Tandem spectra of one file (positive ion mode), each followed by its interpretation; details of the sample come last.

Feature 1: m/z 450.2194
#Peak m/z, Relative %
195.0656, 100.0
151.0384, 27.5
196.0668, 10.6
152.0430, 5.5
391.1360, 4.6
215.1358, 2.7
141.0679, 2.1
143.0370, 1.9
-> Likely formula C23H32NO8 ([M]+, ion C23H32NO8+). Observed at 2.7 min.
Peaks: 151.0384: C8H7O3+ | 195.0656: C10H11O4+ | 391.1360: C20H23O8+
Possible structures for C23H32NO8 [M]+ (probability): COc1cc(C(O)C(CO)Oc2ccc(C(=O)OCC[N+](C)(C)C)cc2OC)ccc1O (in silico), p=20% | not listed, p=80%

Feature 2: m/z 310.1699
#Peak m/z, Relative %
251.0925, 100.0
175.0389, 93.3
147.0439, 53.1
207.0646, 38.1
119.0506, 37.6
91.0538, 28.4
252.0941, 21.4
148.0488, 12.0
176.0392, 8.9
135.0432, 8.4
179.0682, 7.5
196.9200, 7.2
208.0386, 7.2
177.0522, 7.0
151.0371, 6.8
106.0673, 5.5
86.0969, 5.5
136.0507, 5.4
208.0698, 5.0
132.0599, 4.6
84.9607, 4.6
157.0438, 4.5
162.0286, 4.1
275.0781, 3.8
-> [M]+ of C16H24NO5, probably Sinapine, COc1cc(C=CC(=O)OCC[N+](C)(C)C)cc(OC)c1O. A better scan would help confirm this. Observed at 2.8 min.
Peaks: 86.0969: C5H12N+ | 91.0538: C7H7+ benzyl/tropylium | 135.0432: C8H7O2+ | 147.0439: C9H7O2+ coumaroyl acylium | 151.0371: C8H7O3+ | 177.0522: C10H9O3+ feruloyl acylium | 179.0682: C10H11O3+ from *C=Cc1cc(OC)c(O)c(OC)c1 | 207.0646: C11H11O4+ from *C(=O)C=Cc1cc(OC)c(O)c(OC)c1 | 251.0925: C13H15O5+ from *CCOC(=O)C=Cc1cc(OC)c(O)c(OC)c1
Possible structures for C16H24NO5 [M]+ (probability): Sinapine, COc1cc(C=CC(=O)OCC[N+](C)(C)C)cc(OC)c1O, p=74% | not listed, p=26%

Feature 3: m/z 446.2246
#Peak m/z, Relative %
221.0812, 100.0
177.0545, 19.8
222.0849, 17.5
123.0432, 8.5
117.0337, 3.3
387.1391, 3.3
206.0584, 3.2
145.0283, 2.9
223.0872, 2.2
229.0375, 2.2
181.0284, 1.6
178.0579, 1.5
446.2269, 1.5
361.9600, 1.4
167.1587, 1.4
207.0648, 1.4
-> Best ion formula, uncertain: C24H32NO7+. Observed at 3.3 min.
Peaks: 123.0432: C7H7O2+ | 177.0545: C10H9O3+ | 221.0812: C12H13O4+

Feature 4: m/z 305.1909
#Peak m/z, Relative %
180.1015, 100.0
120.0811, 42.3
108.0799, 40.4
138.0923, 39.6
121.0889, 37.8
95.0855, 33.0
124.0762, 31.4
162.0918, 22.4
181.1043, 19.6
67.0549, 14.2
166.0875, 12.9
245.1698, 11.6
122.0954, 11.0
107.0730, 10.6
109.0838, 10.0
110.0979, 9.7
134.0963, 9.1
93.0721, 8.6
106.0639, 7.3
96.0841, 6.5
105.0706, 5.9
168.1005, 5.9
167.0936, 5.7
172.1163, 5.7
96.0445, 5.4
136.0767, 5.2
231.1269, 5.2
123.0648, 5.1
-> Best ion formula, uncertain: C17H25N2O3+. Observed at 3.7 min.
Peaks: 67.0549: C5H7+ | 95.0855: C7H11+ | 96.0445: C5H6NO+ | 105.0706: C8H9+ | 106.0639: C7H8N+ | 108.0799: C7H10N+ | 120.0811: C8H10N+ | 122.0954: C8H12N+ | 124.0762: C7H10NO+ | 134.0963: C9H12N+ | 136.0767: C8H10NO+ | 138.0923: C8H12NO+ | 162.0918: C10H12NO+ | 168.1005: C9H14NO2+ | 180.1015: C10H14NO2+

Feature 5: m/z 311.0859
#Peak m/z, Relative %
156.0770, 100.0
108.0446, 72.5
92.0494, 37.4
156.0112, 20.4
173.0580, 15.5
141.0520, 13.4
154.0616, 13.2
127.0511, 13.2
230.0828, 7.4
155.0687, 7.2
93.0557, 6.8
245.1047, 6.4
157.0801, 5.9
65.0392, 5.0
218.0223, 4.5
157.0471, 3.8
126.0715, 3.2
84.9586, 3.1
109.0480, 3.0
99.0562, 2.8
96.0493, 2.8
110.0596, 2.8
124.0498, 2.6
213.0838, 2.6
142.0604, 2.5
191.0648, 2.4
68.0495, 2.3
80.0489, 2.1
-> Tentatively Sulfadimethoxine, COc1cc(NS(=O)(=O)c2ccc(N)cc2)nc(OC)n1 (C12H14N4O4S, [M+H]+). A better scan would help confirm this. Observed at 3.9 min.
Peaks: 65.0392: C5H5+ | 92.0494: C6H6N+ | 108.0446: C6H6NO+ | 127.0511: C5H7N2O2+ | 155.0687: C8H11O3+ | 156.0112: C6H6NO2S+ | 156.0770: C6H10N3O2+ | 218.0223: C6H8N3O4S+ | 245.1047: C12H13N4O2+
Possible structures for C12H14N4O4S [M+H]+ (probability): Sulfadimethoxine, COc1cc(NS(=O)(=O)c2ccc(N)cc2)nc(OC)n1, p=63% | Sulfadoxine, COc1ncnc(NS(=O)(=O)c2ccc(N)cc2)c1OC, p=6% | sulphamoprine, COc1cc(OC)nc(NS(=O)(=O)c2ccc(N)cc2)n1, p=5% | not listed, p=26%

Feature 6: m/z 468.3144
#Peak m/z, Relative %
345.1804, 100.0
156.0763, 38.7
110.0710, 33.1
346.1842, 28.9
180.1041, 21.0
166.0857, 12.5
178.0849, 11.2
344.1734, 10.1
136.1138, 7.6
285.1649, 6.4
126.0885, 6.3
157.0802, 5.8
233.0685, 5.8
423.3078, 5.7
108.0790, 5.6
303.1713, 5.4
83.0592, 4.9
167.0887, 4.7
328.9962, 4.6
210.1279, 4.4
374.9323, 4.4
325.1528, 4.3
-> Best ion formula, uncertain: C24H42N3O6+. A better scan would help confirm this. Some main peaks are unassigned, so the spectrum may be mixed. Observed at 3.9 min.

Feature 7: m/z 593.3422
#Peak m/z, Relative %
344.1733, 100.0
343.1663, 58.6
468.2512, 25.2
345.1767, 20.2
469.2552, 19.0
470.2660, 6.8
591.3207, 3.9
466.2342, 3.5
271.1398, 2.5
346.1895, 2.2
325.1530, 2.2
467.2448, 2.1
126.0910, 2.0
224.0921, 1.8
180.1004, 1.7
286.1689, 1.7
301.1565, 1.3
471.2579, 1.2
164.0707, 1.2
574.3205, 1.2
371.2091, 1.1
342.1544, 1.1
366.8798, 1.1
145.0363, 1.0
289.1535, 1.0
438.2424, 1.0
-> Likely formula C33H44N4O6 ([M+H]+, ion C33H45N4O6+). Observed at 4.1 min.
Peaks: 344.1733: C22H22N3O+ | 469.2552: C28H37O6+
Possible structures for C33H44N4O6 [M+H]+ (probability): CCC1=C(C)C(=O)NC1CC1=NC(=Cc2[nH]c(CC3NC(=O)C(CC)C3C)c(C)c2CCC(=O)O)C(CCC(=O)O)=C1C (in silico), p=12% | CCC=C(C)C(Cc1[nH]c(C=C2N=C(CC3NC(=O)C(C)=C3CC)C(C)=C2CCC(=O)O)c(CCC(=O)O)c1C)NC=O, p=4% | not listed, p=84%

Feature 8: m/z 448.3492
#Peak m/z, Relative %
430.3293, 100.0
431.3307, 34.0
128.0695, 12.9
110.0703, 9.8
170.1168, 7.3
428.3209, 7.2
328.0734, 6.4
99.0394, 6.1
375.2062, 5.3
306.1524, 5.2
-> Best ion formula, uncertain: C27H46NO4+. A better scan would help confirm this. Observed at 4.1 min.
Peaks: 128.0695: C6H10NO2+ | 170.1168: C9H16NO2+ | 430.3293: C27H44NO3+

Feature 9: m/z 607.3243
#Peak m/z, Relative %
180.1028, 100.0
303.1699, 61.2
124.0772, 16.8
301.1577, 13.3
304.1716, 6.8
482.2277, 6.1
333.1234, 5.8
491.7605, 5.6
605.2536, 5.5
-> Likely formula C33H42N4O7 ([M+H]+, ion C33H43N4O7+). Observed at 4.4 min.
Peaks: 180.1028: C10H14NO2+ | 301.1577: C22H21O+

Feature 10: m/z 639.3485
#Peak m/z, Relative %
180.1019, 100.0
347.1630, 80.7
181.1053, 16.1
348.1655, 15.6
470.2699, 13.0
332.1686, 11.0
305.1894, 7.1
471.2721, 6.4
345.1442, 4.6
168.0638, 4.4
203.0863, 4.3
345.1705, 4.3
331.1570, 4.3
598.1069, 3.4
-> Likely formula C34H46N4O8 ([M+H]+, ion C34H47N4O8+). A better scan would help confirm this. Observed at 4.7 min.
Peaks: 168.0638: C8H10NO3+ | 180.1019: C10H14NO2+ | 203.0863: C16H11+ | 305.1894: C22H25O+ | 332.1686: C15H26NO7+ | 347.1630: C23H23O3+

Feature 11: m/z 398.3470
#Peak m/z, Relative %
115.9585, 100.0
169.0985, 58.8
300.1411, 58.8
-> Best ion formula, uncertain: C27H44NO+. A better scan would help confirm this. Observed at 5.0 min.

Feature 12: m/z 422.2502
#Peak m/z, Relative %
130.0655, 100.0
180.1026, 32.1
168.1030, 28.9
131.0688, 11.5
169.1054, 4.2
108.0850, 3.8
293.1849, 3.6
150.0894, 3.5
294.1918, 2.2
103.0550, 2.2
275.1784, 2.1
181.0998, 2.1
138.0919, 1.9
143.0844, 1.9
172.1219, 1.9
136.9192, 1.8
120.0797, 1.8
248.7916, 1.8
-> Likely formula C25H31N3O3 ([M+H]+, ion C25H32N3O3+). Observed at 5.1 min.
Peaks: 130.0655: C9H8N+ | 168.1030: C9H14NO2+ | 180.1026: C10H14NO2+

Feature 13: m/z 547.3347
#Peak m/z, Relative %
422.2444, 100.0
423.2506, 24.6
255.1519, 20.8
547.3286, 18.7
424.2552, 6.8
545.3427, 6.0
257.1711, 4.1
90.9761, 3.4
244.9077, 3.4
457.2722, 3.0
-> Likely formula C32H42N4O4 ([M+H]+, ion C32H43N4O4+). Likely class: Tetrapyrroles and derivatives. Observed at 5.2 min.
Peaks: 257.1711: C14H25O4+ | 547.3286: precursor

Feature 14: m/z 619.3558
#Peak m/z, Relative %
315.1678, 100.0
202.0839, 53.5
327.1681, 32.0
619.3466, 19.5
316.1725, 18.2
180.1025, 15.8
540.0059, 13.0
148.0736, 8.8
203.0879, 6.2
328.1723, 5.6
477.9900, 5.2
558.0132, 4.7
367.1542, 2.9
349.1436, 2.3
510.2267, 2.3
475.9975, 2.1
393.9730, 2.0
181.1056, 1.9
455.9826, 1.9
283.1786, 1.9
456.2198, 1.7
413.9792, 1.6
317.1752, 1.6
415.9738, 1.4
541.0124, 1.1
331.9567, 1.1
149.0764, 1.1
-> [M+Na]+ of C33H48N4O6, probably Stercobilinogen, CCC1C(=O)NC(Cc2[nH]c(Cc3[nH]c(CC4NC(=O)C(C)C4CC)c(C)c3CCC(=O)O)c(CCC(=O)O)c2C)C1C. Observed at 5.4 min.
Peaks: 180.1025: C10H14NO2+ | 619.3466: precursor
Possible structures for C33H48N4O6 [M+Na]+ (probability): Stercobilinogen, CCC1C(=O)NC(Cc2[nH]c(Cc3[nH]c(CC4NC(=O)C(C)C4CC)c(C)c3CCC(=O)O)c(CCC(=O)O)c2C)C1C, p=71% | not listed, p=29%

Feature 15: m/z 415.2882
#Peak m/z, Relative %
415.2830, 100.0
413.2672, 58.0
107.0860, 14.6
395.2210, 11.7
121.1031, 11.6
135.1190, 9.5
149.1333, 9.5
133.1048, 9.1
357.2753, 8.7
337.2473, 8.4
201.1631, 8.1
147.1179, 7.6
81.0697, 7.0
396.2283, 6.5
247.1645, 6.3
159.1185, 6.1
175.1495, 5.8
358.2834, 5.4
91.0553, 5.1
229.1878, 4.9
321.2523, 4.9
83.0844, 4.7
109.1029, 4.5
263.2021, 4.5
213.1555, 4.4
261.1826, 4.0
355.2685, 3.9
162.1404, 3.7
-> Best ion formula, uncertain: C24H40NaO4+. A better scan would help confirm this. Observed at 6.0 min.

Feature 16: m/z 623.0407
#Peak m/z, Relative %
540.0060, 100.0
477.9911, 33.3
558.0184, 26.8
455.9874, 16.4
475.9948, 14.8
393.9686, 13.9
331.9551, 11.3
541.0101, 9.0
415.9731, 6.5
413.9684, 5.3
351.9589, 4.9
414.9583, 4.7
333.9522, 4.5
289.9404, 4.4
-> Likely inorganic or metal-containing ion. A better scan would help confirm this. Observed at 6.4 min.

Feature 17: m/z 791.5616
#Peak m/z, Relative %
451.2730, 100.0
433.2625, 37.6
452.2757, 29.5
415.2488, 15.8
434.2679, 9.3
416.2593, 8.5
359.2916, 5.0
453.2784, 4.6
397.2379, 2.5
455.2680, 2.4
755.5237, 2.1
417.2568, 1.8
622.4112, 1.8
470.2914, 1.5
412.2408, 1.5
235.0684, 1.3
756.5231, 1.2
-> Composition C48H80KO6+; not identified further. Another ion of the same compound would help confirm this. Observed at 6.9 min.

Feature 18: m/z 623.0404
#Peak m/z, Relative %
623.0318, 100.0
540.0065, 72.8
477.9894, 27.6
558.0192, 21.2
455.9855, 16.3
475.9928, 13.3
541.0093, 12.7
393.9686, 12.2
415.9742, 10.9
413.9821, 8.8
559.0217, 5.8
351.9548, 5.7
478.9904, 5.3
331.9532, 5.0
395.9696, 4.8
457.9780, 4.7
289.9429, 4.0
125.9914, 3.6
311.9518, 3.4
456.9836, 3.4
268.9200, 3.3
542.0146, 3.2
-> Likely inorganic or metal-containing ion. A better scan would help confirm this. Observed at 7.9 min.

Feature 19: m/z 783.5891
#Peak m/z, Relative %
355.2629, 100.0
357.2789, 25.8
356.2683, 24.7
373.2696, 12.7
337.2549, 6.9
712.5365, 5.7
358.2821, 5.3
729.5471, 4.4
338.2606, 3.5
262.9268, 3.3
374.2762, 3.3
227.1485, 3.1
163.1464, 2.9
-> Best ion formula, uncertain: C48H79O8+. Observed at 8.2 min.
Peaks: 337.2549: C17H37O6+ | 355.2629: C24H35O2+ | 357.2789: C24H37O2+ | 373.2696: C24H37O3+ | 729.5471: C48H73O5+
Possible structures for C48H78O8 [M+H]+ (probability): CC(CCC(=O)O)C1CCC2C3C(O)CC4CC(OC(=O)CCC(C)C5CCC6C7C(O)CC8CC(O)CCC8(C)C7CC(O)C56C)CCC4(C)C3CCC12C, p=25% | CC(CCC(=O)OC(=O)CCC(C)C1CCC2C3C(O)CC4CC(O)CCC4(C)C3CC(O)C12C)C1CCC2C3C(O)CC4CC(O)CCC4(C)C3CCC12C, p=16% | CC(CCC(=O)OC1CCC2(C)C(C1)CC(O)C1C2CC(O)C2(C)C(C(C)CCC(=O)O)CCC12)C1CCC2C3C(O)CC4CC(O)CCC4(C)C3CCC12C, p=12% | CC(CCC(=O)OC1CCC2(C)C(C1)CC(O)C1C2CC(O)C2(C)C(C(C)CCC(=O)O)CCC12)C1CCC2C3CCC4CC(O)CCC4(C)C3CC(O)C12C, p=5% | not listed, p=42%

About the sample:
Source: Homo sapiens
Instrument: maXis
Study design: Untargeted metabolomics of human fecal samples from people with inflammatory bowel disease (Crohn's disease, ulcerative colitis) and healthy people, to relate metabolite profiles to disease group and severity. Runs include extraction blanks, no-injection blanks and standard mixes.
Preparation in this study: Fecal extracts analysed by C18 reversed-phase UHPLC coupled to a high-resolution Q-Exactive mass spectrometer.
Material: feces
Clinical group: Crohn's disease
Title: IBD Severity Part 2 Human Samples
Tags: Human, IBD, Fecal, Serum
